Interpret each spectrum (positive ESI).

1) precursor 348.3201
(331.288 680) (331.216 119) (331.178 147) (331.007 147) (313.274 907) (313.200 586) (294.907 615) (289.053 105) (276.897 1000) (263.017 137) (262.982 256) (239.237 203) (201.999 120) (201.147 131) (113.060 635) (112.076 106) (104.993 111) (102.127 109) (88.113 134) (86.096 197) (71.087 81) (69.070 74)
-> Fragments with one fitting formula: 113.060 C6H9O2+, 102.127 C6H16N+, 88.113 C5H14N+, 86.096 C5H12N+, 69.070 C5H9+. RT 15.8 min.

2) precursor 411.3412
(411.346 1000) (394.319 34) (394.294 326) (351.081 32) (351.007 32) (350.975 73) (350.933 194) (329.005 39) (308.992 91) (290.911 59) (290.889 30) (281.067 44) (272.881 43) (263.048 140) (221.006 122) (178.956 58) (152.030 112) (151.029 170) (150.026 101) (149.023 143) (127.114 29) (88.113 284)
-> Fragments with one fitting formula: 88.113 C5H14N+. RT 17.2 min.

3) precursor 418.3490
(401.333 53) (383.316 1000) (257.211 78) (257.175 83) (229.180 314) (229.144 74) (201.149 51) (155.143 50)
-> Tentative formulas, best first: C23H48NO5+ (score 0.33, explains 68%). RT 17.4 min.

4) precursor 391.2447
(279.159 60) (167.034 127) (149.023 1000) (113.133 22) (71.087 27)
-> Tentative formulas, best first: C23H35O5+ (score 0.27, explains 83%). RT 17.5 min.

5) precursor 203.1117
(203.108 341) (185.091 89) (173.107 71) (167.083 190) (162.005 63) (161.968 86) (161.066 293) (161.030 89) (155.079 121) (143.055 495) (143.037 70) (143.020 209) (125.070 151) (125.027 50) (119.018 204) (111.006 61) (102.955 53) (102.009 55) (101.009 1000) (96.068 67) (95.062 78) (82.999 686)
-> Mass differences fit C3H6 to 161.066. RT 17.8 min.

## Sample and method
Sample metadata: method: positive mode; material: lipid standards; run type: standard
Project: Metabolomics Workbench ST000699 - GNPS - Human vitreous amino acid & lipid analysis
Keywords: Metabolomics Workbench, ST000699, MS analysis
